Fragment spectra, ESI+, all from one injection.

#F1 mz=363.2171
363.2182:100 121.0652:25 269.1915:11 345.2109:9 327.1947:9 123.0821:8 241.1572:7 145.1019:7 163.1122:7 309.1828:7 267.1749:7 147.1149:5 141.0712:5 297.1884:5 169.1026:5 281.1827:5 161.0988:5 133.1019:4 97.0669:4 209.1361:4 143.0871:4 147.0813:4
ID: Mass differences fit 2 H2O to 327.1947. Likely Hydrocortisone, CC12CCC(=O)C=C1CCC1C2C(O)CC2(C)C1CCC2(O)C(=O)CO or a close isomer (C21H30O5, [M+H]+). Retention time: 4.4 min.

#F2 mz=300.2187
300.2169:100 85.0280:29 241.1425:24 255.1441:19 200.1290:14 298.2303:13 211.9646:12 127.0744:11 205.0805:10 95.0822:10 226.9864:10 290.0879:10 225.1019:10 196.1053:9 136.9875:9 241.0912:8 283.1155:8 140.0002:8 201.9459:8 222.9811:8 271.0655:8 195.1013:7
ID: Ion formula probably C16H30NO4+. This scan alone may not settle the call. Retention time: 4.4 min.

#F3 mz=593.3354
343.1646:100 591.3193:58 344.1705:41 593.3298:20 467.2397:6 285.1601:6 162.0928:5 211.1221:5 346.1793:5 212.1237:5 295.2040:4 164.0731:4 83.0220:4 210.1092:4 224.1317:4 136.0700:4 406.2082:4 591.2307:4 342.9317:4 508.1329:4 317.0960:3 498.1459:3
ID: Likely formula C33H44N4O6 ([M+H]+, ion C33H45N4O6+). This scan alone may not settle the call. Confidence 0.78. Retention time: 4.5 min.
Chance of each structure for C33H44N4O6 [M+H]+: CCC1=C(C)C(=O)NC1CC1=NC(=Cc2[nH]c(CC3NC(=O)C(CC)C3C)c(C)c2CCC(=O)O)C(CCC(=O)O)=C1C (in silico): 10% | CCC=C(C)C(Cc1[nH]c(C=C2N=C(CC3NC(=O)C(C)=C3CC)C(C)=C2CCC(=O)O)c(CCC(=O)O)c1C)NC=O: 3% | none of these: 87%

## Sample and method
Organism: Homo sapiens
Mass spectrometer: maXis 4G
Preparation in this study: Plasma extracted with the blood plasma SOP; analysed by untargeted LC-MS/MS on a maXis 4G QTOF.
Material: blood plasma
Clinical group: healthy
Data set: Nobel twin study blood plasma
Tags: blood, serum, twins, NAFLD, Cirrhosis
Repository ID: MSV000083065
